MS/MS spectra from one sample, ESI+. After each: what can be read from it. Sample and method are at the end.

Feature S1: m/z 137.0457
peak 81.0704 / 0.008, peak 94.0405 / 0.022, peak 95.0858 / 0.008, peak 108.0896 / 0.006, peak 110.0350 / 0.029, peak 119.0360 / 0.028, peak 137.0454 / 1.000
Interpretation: [M+H]+ of C5H4N4O; best candidate, uncertain: Hypoxanthine, Oc1ncnc2nc[nH]c12. Class: Imidazopyrimidines. (p = 0.68).
Peak assignments: 137.0454 precursor; 119.0360 C5H3N4+ (loss of H2O); 110.0350 C4H4N3O+ (loss of HCN); 94.0405 C4H4N3+ (loss of HNCO)
Possible structures for C5H4N4O [M+H]+ (probability): Hypoxanthine, Oc1ncnc2nc[nH]c12 (0.68); Allopurinol, Oc1ncnc2n[nH]cc12 (0.07); something else (0.25)

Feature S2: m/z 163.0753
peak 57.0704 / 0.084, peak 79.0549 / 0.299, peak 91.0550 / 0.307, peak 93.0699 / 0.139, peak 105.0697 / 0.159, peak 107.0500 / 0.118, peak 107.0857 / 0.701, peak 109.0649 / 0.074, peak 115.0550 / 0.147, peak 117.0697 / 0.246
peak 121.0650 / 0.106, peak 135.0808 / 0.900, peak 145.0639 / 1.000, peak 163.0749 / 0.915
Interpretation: Ion formula C10H11O2+; adduct and structure open. (p = 1.00).
Peak assignments: 163.0749 precursor; 135.0808 C9H11O+ (loss of CO); 121.0650 C8H9O+ (loss of C2H2O); 117.0697 C9H9+ (loss of CH2O2); 115.0550 C9H7+ (loss of CH4O2); 109.0649 C7H9O+ (loss of C3H2O); 107.0857 C8H11+ (loss of C2O2); 107.0500 C7H7O+ (loss of C3H4O); 105.0697 C8H9+ (loss of C2H2O2); 93.0699 C7H9+ (loss of C3H2O2); 91.0550 C7H7+ (loss of C3H4O2); 79.0549 C6H7+ (loss of C4H4O2)

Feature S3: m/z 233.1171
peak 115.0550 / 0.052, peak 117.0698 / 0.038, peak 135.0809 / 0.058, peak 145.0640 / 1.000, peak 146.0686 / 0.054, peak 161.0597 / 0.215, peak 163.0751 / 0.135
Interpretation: Ion formula C14H17O3+; adduct and structure open. This scan alone may not settle the call.

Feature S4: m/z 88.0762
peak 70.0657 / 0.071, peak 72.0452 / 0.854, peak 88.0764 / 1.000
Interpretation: C4H10NO+; most likely C4H9NO as [M+H]+. No structure assigned. (p = 0.76).
Peak assignments: 88.0764 precursor; 72.0452 C3H6NO+ (loss of CH4); 70.0657 C4H8N+ (loss of H2O)
Possible structures for C4H9NO [M+H]+ (probability): Dimethylacetamide, CC(=O)N(C)C (0.34); Butyramide, CCCC(N)=O (0.14); Isobutyramide, CC(C)C(N)=O (0.11); 3-aminobut-3-en-1-ol, C=C(N)CCO (0.04); 3-iminobutan-1-ol, CC(=N)CCO (0.04); something else (0.33)

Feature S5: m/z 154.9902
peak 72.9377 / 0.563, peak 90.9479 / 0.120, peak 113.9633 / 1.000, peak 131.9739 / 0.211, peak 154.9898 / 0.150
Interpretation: Likely inorganic or metal-containing ion. (p = 0.80).

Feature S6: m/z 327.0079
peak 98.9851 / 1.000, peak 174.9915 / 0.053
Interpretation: C9H19Cl3O4P+; most likely C9H18Cl3O4P as [M+H]+. No structure assigned.

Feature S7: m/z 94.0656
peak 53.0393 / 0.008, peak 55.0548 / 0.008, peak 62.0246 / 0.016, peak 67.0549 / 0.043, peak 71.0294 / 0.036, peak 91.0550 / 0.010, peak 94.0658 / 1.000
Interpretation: Precursor loses HCN to 67.0549. Fragments with one fitting formula: 67.0549 C5H7+. No confident formula. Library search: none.

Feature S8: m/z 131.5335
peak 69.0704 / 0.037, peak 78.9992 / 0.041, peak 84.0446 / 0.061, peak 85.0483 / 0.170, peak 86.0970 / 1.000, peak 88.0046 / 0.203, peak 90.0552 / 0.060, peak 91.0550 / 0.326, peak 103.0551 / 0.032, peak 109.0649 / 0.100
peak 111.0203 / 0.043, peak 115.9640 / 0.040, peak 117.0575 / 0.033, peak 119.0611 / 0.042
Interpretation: No confident formula. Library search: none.

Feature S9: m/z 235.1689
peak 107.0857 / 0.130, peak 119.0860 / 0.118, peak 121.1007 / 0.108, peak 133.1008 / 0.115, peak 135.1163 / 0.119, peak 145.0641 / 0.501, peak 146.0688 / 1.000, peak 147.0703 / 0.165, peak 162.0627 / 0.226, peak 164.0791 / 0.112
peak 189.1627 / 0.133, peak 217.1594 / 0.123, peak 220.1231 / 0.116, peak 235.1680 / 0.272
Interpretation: C15H23O2+; most likely C15H22O2 as [M+H]+. No structure assigned. Much of the strong signal is not assigned to this ion.

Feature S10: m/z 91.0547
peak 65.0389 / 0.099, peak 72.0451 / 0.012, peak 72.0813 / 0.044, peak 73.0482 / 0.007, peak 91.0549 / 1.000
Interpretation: Ion formula probably C7H7+. (p = 0.65).
Peak assignments: 91.0549 precursor; 65.0389 C5H5+ (loss of C2H2)

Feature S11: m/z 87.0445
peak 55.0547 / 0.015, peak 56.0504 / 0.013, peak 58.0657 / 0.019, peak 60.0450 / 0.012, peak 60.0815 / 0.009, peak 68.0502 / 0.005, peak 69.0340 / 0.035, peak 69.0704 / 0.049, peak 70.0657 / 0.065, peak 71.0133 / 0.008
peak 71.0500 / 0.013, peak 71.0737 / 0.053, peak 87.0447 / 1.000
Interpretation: Precursor loses H2O to 69.0340. Fragments with one fitting formula: 71.0133 C3H3O2+, 69.0340 C4H5O+, 55.0547 C4H7+. No confident formula. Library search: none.

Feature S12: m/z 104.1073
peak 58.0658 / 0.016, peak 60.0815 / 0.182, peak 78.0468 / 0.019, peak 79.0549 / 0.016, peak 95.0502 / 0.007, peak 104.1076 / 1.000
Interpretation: [M]+ of C5H14NO, probably Choline, C[N+](C)(C)CCO. Class: Organonitrogen compounds. (p = 0.80).
Peak assignments: 104.1076 precursor; 60.0815 C3H10N+ protonated trimethylamine; 58.0658 C3H8N+ dimethyliminium
Possible structures for C5H14NO [M]+ (probability): Choline, C[N+](C)(C)CCO (0.80); something else (0.20)

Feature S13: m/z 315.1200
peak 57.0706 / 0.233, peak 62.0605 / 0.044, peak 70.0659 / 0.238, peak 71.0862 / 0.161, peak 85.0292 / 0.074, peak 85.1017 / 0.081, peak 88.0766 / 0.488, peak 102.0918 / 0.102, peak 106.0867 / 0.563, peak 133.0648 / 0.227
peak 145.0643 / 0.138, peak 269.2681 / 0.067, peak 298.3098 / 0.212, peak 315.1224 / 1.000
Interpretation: Fragments with one fitting formula: 133.0648 C9H9O+, 106.0867 C4H12NO2+, 102.0918 C5H12NO+, 85.1017 C6H13+, 71.0862 C5H11+, 62.0605 C2H8NO+. No confident formula. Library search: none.

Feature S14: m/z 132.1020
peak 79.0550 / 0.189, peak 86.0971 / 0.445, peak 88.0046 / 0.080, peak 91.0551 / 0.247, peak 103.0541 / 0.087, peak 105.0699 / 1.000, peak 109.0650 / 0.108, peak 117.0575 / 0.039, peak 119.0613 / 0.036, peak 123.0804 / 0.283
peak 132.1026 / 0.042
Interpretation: C6H14NO2+; most likely C6H13NO2 as [M+H]+. No structure assigned. Much of the strong signal is not assigned to this ion.

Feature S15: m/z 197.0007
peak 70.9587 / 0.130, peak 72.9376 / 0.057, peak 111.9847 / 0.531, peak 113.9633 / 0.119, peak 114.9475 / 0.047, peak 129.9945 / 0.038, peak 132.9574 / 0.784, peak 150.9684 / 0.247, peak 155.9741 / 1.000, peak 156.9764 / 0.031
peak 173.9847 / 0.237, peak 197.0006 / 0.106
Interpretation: Likely inorganic or metal-containing ion. (p = 0.80).

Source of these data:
Species named by the depositors: Rattus norvegicus
MS platform: Thermo Q Exactive HF-X Orbitrap
Sample: method: positive ion mode, reversed phase HSS T3; chromatography: Reversed phase; ACQUITY UPLC HSS T3 (100 x 2.1mm,1.8um); material: Rat H9C2 cell line
Study: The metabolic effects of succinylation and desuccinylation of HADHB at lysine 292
